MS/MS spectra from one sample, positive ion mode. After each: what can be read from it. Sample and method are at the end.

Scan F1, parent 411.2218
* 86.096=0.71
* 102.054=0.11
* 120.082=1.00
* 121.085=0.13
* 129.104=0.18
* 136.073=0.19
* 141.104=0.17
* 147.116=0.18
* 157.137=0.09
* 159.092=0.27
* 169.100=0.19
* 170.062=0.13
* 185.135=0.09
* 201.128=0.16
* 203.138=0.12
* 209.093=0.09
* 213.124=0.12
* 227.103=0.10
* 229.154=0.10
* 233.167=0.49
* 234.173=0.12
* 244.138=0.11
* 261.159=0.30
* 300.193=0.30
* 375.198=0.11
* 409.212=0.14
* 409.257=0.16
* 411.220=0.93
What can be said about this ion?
By mass alone: 120.082 C8H10N+, 102.054 C4H8NO2+, 86.096 C5H12N+. Formula: undetermined. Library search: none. RT 3.0 min.

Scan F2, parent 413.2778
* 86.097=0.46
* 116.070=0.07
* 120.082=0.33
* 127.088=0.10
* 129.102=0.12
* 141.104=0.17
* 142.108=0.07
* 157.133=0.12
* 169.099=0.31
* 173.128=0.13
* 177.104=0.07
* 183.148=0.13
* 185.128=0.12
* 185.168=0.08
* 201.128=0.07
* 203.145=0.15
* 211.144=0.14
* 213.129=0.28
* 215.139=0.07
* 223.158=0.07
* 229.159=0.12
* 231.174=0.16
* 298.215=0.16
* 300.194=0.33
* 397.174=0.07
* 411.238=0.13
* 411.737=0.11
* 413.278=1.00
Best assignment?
Likely formula C20H36N4O5 ([M+H]+, ion C20H37N4O5+). A better scan would help confirm this. RT 2.9 min.
Annotated peaks: 86.097 = C5H12N+; 120.082 = C8H10N+; 127.088 = C6H11N2O+; 129.102 = C6H13N2O+; 169.099 = C8H13N2O2+; 173.128 = C8H17N2O2+; 177.104 = C10H13N2O+; 185.128 = C9H17N2O2+; 201.128 = C14H17O+; 203.145 = C14H19O+; 211.144 = C11H19N2O2+; 213.129 = C15H17O+; 215.139 = C10H19N2O3+; 298.215 = C15H28N3O3+; 300.194 = C14H26N3O4+; 413.278 = C20H37N4O5+ precursor

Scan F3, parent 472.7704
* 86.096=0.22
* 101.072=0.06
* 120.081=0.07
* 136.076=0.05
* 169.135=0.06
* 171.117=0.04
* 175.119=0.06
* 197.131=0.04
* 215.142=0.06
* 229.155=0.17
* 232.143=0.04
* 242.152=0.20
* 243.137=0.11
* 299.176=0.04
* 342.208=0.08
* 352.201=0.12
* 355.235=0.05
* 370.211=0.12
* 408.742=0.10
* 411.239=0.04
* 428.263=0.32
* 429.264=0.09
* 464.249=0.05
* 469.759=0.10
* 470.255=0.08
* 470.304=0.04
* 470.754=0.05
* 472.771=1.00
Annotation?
By mass alone: 169.135 C9H17N2O+, 101.072 C4H9N2O+, 86.096 C5H12N+. Formula: undetermined. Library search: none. RT 3.0 min.

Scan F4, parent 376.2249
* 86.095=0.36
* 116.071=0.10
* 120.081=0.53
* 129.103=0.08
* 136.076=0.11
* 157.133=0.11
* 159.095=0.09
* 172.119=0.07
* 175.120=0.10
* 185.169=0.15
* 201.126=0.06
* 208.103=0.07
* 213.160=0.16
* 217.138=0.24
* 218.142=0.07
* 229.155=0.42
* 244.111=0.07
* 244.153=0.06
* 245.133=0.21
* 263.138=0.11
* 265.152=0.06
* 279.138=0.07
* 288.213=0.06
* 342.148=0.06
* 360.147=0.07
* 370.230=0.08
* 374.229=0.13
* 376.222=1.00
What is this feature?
Ion formula probably C20H30N3O4+. RT 3.0 min.
Ranked candidates for C20H29N3O4 [M+H]+: Phe-Pro-Ile, CCC(C)C(NC(=O)C1CCCN1C(=O)C(N)Cc1ccccc1)C(=O)O 21%; Leu-Phe-Pro, CC(C)CC(N)C(=O)NC(Cc1ccccc1)C(=O)N1CCCC1C(=O)O 5%; Ile-Phe-Pro, CCC(C)C(N)C(=O)NC(Cc1ccccc1)C(=O)N1CCCC1C(=O)O 4%; none of these 70%
Annotated peaks: 116.071 = C5H10NO2+; 120.081 = C8H10N+; 129.103 = C6H13N2O+; 136.076 = C8H10NO+; 157.133 = C8H17N2O+; 213.160 = C11H21N2O2+; 229.155 = C11H21N2O3+; 245.133 = C19H17+; 263.138 = C14H19N2O3+; 376.222 = C20H30N3O4+ precursor

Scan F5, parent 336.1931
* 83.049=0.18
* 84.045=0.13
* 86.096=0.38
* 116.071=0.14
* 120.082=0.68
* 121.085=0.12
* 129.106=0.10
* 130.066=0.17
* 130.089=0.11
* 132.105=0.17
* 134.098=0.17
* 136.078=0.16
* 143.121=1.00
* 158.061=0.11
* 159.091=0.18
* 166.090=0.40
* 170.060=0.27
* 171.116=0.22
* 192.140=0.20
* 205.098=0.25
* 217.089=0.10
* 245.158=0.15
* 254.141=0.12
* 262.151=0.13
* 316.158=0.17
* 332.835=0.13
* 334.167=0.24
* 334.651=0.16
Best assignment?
Ion formula probably C17H26N3O4+. RT 3.0 min.
Ranked candidates for C17H25N3O4 [M+H]+: Gly-Leu-Phe, CC(C)CC(NC(=O)CN)C(=O)NC(Cc1ccccc1)C(=O)O 31%; Leu-Gly-Phe, CC(C)CC(N)C(=O)NCC(=O)NC(Cc1ccccc1)C(=O)O 12%; none of these 57%
Annotated peaks: 83.049 = C5H7O+; 84.045 = C4H6NO+; 86.096 = C5H12N+; 116.071 = C5H10NO2+; 120.082 = C8H10N+; 130.066 = C9H8N+; 134.098 = C9H12N+; 158.061 = C10H8NO+; 170.060 = C11H8NO+; 171.116 = C13H15+; 192.140 = C12H18NO+; 205.098 = C11H13N2O2+; 254.141 = C13H20NO4+

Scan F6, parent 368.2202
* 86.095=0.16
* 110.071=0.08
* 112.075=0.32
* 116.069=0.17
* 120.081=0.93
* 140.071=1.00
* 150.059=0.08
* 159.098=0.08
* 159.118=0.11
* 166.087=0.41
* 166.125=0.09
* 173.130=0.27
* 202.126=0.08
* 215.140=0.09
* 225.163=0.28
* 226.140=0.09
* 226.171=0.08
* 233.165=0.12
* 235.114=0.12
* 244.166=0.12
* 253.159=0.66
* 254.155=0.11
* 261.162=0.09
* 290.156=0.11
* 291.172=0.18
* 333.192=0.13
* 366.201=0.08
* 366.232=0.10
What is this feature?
Ion formula probably C18H30N3O5+. A better scan would help confirm this. RT 3.0 min.
Annotated peaks: 110.071 = C5H8N3+; 112.075 = C6H10NO+; 120.081 = C8H10N+; 140.071 = C7H10NO2+; 159.118 = C12H15+; 166.087 = C9H12NO2+; 166.125 = C10H16NO+; 173.130 = C8H17N2O2+; 215.140 = C10H19N2O3+; 226.140 = C7H20N3O5+; 233.165 = C14H21N2O+; 235.114 = C17H15O+; 244.166 = C11H22N3O3+; 254.155 = C17H20NO+; 261.162 = C15H21N2O2+; 291.172 = C16H23N2O3+

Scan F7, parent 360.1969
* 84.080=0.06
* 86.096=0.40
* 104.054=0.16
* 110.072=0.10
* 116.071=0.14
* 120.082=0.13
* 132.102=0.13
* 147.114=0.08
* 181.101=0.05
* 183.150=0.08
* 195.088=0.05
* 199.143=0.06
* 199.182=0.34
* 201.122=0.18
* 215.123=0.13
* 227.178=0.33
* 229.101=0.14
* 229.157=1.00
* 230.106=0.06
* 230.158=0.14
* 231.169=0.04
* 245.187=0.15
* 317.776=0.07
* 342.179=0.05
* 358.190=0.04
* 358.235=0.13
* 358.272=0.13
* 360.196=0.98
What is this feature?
Likely formula C16H29N3O4S ([M+H]+, ion C16H30N3O4S+). RT 3.0 min.
Ranked candidates for C16H29N3O4S [M+H]+: Met-Pro-Ile, CCC(C)C(NC(=O)C1CCCN1C(=O)C(N)CCSC)C(=O)O 15%; Met-Pro-Leu, CSCCC(N)C(=O)N1CCCC1C(=O)NC(CC(C)C)C(=O)O 5%; none of these 80%
Annotated peaks: 84.080 = C5H10N+; 86.096 = C5H12N+; 104.054 = C4H10NS+; 110.072 = C5H8N3+; 116.071 = C5H10NO2+; 120.082 = C8H10N+; 132.102 = C6H14NO2+; 147.114 = C6H15N2O2+; 183.150 = C10H19N2O+; 199.182 = C11H23N2O+; 215.123 = C10H19N2OS+; 227.178 = C12H23N2O2+; 229.101 = C10H17N2O2S+; 229.157 = C11H21N2O3+; 245.187 = C12H25N2O3+; 360.196 = C16H30N3O4S+ precursor

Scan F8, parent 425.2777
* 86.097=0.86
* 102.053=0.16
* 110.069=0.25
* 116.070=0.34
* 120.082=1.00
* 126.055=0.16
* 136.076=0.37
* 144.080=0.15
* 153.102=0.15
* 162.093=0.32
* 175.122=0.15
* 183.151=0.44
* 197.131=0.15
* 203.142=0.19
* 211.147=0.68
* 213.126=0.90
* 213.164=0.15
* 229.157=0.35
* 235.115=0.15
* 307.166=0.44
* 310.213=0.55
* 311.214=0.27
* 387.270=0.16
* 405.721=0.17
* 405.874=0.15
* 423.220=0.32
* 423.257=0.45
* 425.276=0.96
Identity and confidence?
Ion formula probably C21H37N4O5+. A better scan would help confirm this. RT 3.0 min.
Annotated peaks: 86.097 = C5H12N+; 116.070 = C5H10NO2+; 120.082 = C8H10N+; 126.055 = C6H8NO2+; 136.076 = C8H10NO+; 153.102 = C8H13N2O+; 162.093 = C10H12NO+; 183.151 = C10H19N2O+; 211.147 = C11H19N2O2+; 213.126 = C10H17N2O3+; 213.164 = C16H21+; 229.157 = C11H21N2O3+; 307.166 = C16H23N2O4+; 310.213 = C16H28N3O3+; 425.276 = C21H37N4O5+ precursor

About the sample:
Organism: Mus musculus
MS platform: maXis
Antibiotics: none
Time: 11 months
Material: feces
Extract: ethanol-water (9:1)
Strain: C57Bl/6
Health: obese, CD8KO
Method: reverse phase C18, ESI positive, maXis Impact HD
Genotype: Cd8a knockout
Treatment: high-fat diet
Dataset: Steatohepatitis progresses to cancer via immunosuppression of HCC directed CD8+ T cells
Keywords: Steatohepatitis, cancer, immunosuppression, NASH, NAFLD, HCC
